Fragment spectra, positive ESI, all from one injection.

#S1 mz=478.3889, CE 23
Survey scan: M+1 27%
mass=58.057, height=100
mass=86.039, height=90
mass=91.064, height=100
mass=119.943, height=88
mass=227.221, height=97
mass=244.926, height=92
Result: Tentative composition C29H52NO4+. Much of the strong signal is not assigned to this ion. Observed at 5.9 min.

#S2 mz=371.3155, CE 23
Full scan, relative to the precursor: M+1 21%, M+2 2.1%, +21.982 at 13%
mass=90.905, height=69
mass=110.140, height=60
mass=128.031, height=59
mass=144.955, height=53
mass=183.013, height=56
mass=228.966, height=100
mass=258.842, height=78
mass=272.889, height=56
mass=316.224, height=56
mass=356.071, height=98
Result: Tentative composition C22H43O4+. This scan alone may not settle the call. Much of the strong signal is not assigned to this ion. Observed at 5.9 min.

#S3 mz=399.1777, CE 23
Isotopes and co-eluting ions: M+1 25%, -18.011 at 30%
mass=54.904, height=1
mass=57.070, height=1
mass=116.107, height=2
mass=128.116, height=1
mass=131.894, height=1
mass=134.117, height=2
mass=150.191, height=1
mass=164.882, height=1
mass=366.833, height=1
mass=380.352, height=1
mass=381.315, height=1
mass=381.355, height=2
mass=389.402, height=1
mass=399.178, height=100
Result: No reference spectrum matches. No formula scored well. Observed at 5.9 min.

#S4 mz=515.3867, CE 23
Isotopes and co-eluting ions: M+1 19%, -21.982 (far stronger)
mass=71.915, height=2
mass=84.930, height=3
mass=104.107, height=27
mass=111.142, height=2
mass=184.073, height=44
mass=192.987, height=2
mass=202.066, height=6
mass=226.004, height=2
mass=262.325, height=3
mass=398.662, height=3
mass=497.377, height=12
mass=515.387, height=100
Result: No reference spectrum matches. No formula scored well. Losses from the precursor: H2O to 497.377. Observed at 5.9 min.

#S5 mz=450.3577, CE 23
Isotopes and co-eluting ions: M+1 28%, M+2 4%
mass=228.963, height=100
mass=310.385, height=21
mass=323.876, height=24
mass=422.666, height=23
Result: Tentative composition C27H48NO4+. Much of the strong signal is not assigned to this ion. Observed at 6.0 min.

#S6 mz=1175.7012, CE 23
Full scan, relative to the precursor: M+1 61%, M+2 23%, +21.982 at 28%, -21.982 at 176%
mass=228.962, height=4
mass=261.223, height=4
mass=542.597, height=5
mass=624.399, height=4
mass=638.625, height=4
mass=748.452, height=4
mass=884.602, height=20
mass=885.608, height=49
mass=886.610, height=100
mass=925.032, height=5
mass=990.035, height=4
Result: [M+Na]+ of C57H104N2O21; a weak lead is GM3 d18:1/16:0, CCCCCCCCCCCCCC=CC(O)C(COC1OC(CO)C(OC2OC(CO)C(O)C(OC3(C(=O)O)CC(O)C(NC(C)=O)C(C(O)C(O)CO)O3)C2O)C(O)C1O)NC(=O)CCCCCCCCCCCCCCC or something close to it. Likely class: Sphingolipids. This ion alone may not settle the call. Estimated probability 0.53. Observed at 6.0 min.
Peaks: 886.610: C44H88NO16+ | 885.608: C50H86NaO11+

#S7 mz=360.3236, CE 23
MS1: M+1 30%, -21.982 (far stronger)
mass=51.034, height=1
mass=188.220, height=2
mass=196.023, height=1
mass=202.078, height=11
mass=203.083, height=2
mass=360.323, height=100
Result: Composition C22H43NNaO+; not identified further. This ion alone may not settle the call. Observed at 6.0 min.

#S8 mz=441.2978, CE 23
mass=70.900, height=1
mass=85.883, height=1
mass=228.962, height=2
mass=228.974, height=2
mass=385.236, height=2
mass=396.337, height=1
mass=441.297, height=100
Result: Composition C26H42NaO4+; not identified further. This ion alone may not settle the call. The spectrum may be mixed. Observed at 6.0 min.

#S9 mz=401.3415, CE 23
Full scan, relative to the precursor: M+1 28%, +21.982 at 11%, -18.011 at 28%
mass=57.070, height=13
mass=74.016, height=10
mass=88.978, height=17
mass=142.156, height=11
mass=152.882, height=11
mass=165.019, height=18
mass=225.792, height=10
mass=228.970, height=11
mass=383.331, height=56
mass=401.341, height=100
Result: Tentative composition C27H45O2+. Estimated probability 0.76. Observed at 6.0 min.
Structure candidates for C27H44O2 [M+H]+, most likely first: CC(C)CCCC(C)C1CCC2C3=C(CCC21C)C1(C)CCC(O)CC1CC3=O 0.27 | CC(C)CCCC(C)C1CCC2C3=C(C(=O)CC21C)C1(C)CCC(O)CC1CC3 0.08 | CC(C)CCCC(C)C1CCC2=C3C(=O)CC4CC(O)CCC4(C)C3CCC21C 0.07 | Colestolone, CC(C)CCCC(C)C1CC(=O)C2=C3CCC4CC(O)CCC4(C)C3CCC21C 0.06 | something else 0.52
Peaks: 401.341: precursor | 383.331: C27H43O+ | 57.070: C4H9+

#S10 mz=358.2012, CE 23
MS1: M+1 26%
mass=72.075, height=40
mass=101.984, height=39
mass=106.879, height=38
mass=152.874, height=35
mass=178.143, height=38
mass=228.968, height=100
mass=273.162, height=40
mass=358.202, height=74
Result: Composition C21H28NO4+; not identified further. This scan alone may not settle the call. Observed at 6.0 min.

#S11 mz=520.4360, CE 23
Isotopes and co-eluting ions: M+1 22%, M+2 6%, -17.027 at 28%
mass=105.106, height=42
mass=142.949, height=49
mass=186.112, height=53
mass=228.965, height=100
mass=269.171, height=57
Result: Tentative composition C32H58NO4+. This scan alone may not settle the call. Much of the strong signal is not assigned to this ion. Observed at 6.0 min.

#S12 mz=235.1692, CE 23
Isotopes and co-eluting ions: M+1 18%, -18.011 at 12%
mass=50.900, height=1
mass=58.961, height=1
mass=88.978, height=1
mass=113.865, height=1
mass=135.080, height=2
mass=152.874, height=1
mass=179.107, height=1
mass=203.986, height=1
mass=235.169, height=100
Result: Tentative composition C15H23O2+. Observed at 6.0 min.

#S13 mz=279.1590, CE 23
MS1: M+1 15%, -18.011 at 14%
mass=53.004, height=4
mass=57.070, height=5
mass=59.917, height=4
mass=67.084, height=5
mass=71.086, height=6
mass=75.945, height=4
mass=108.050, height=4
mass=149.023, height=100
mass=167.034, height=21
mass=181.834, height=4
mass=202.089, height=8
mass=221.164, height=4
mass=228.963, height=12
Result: C16H23O4+; most likely C16H22O4 as [M+H]+. No structure assigned. Likely class: Benzene and substituted derivatives. This scan alone may not settle the call. Estimated probability 0.74. Observed at 6.0 min.
Structure candidates for C16H22O4 [M+H]+, most likely first: Diisobutyl phthalate, CC(C)COC(=O)c1ccccc1C(=O)OCC(C)C 0.30 | Dibutyl phthalate, CCCCOC(=O)c1ccccc1C(=O)OCCCC 0.07 | Octyl hydrogen phthalate, CCCCCCCCOC(=O)c1ccccc1C(=O)O 0.04 | 2-Methyl butyl propyl phthalate, CCCOC(=O)c1ccccc1C(=O)OCC(C)CC 0.03 | something else 0.56
Peaks: 167.034: C8H7O4+ | 149.023: C8H5O3+ | 71.086: C5H11+ | 57.070: C4H9+

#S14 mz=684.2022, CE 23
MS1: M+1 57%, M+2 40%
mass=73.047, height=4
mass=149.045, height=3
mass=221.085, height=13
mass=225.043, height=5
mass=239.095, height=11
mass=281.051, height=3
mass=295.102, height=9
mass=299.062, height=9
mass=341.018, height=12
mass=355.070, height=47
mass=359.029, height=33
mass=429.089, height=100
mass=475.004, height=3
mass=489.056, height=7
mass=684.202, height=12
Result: Likely siloxane background ion. Estimated probability 0.95. Observed at 6.0 min.

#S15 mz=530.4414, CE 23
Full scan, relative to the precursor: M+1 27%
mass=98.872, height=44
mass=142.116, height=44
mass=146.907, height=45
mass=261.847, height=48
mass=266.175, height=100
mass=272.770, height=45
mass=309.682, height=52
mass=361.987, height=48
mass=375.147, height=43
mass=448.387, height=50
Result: Tentative composition C30H60NO6+. This scan alone may not settle the call. Much of the strong signal is not assigned to this ion. Observed at 6.1 min.

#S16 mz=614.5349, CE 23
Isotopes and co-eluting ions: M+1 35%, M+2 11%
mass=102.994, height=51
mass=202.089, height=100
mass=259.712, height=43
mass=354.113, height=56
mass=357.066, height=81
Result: Tentative composition C36H72NO6+. This scan alone may not settle the call. Much of the strong signal is not assigned to this ion. Observed at 6.1 min.

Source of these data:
Organism or sample type: Homo sapiens
MS platform: Thermo Orbitrap Exploris 240
Study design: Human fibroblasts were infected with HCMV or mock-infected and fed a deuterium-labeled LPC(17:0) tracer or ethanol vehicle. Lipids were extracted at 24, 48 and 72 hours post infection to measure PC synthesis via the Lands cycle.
Sample: treatment: mock infection; time: 24 hours post infection; strain: HFF-hTERT fibroblasts; material: cultured fibroblast cells; sample source: Primary human fibroblast cells (HFF)
Project: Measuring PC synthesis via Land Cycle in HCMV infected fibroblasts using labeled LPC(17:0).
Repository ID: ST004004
